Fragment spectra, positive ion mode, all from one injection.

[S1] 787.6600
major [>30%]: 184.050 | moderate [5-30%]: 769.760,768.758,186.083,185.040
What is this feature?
A weak lead: SM 40:2;O2, C45H89N2O6P, [M+H]+. What was isolated is the M+2 isotope of that ion. Confidence 0.57. Eluted at 1322 s.

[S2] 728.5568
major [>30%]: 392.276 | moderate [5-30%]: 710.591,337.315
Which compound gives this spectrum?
The ion is C41H79NO7P+. This scan alone may not settle the call. Eluted at 1326 s.

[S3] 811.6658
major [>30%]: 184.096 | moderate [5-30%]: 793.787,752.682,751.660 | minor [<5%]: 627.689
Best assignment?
Probably SM 42:3;O2, C47H91N2O6P, as [M+H]+. This scan alone may not settle the call. Confidence 0.76. Eluted at 1331 s.

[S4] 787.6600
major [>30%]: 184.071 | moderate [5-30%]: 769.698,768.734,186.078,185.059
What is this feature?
Best ion formula, uncertain: C45H90N2O6P+. What was isolated is the M+2 isotope of that ion. Eluted at 1335 s.

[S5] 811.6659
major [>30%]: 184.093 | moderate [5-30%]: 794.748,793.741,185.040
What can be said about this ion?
Best ion formula, uncertain: C47H92N2O6P+. This scan alone may not settle the call. Eluted at 1339 s.

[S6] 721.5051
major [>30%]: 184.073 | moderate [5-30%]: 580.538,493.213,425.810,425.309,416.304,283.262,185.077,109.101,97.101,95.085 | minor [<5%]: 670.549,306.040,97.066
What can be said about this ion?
Low-mass fragments fit 109.101 C8H13+, 97.101 C7H13+, 95.085 C7H11+. No confident formula. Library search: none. Eluted at 1342 s.

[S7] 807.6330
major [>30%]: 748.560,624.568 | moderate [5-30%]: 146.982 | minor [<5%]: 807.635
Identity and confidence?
Mass differences fit C3H9N to 748.560. A weak lead: SM 40:2;O2, C45H89N2O6P, [M+Na]+. Confidence 0.51. Eluted at 1344 s.

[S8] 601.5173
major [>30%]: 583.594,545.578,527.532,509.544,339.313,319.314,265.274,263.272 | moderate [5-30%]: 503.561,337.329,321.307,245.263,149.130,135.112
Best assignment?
Best ion formula, uncertain: C39H69O4+. This scan alone may not settle the call. Much of the strong signal is not assigned to this ion. Eluted at 1352 s.

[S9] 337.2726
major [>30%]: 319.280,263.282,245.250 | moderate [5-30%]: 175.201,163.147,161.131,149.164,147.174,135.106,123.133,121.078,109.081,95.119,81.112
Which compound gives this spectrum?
Best ion formula, uncertain: C21H37O3+. Much of the strong signal is not assigned to this ion. Eluted at 1355 s.

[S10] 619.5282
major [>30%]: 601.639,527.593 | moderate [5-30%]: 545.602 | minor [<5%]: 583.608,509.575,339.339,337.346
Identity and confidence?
Best ion formula, uncertain: C39H71O5+. This scan alone may not settle the call. Much of the strong signal is not assigned to this ion. Eluted at 1355 s.

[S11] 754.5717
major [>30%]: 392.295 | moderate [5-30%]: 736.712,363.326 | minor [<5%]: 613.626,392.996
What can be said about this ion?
Best ion formula, uncertain: C43H81NO7P+. Likely class: Glycerophospholipids. Confidence 0.81. Eluted at 1358 s.

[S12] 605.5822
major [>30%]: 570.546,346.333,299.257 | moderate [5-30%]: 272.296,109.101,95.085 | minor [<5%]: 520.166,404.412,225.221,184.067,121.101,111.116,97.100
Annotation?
Mass differences fit H2O + NH3 to 570.546. Low-mass fragments fit 109.101 C8H13+, 95.085 C7H11+. No confident formula. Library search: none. Eluted at 1362 s.

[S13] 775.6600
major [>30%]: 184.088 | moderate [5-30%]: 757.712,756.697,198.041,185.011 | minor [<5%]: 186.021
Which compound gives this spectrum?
A weak lead: PE-Cer 42:1;O2, C44H89N2O6P, [M+H]+. What was isolated is the M+2 isotope of that ion. Confidence 0.58. Eluted at 1363 s.

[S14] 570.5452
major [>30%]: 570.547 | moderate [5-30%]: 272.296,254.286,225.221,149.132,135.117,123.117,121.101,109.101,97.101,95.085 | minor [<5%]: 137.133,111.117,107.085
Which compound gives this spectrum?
Best ion formula, uncertain: C35H72NO4+. This scan alone may not settle the call. Confidence 0.76. Eluted at 1363 s.

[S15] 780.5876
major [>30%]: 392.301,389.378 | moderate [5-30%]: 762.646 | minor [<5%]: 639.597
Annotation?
Best ion formula, uncertain: C45H83NO7P+. Eluted at 1367 s.

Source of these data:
Source: Homo sapiens
Instrument: LTQ Velos ETD
Sample: method: LC-MS/MS lipidomics positive mode; material: blood plasma; clinical group: reference population, no known metabolic disease
Study: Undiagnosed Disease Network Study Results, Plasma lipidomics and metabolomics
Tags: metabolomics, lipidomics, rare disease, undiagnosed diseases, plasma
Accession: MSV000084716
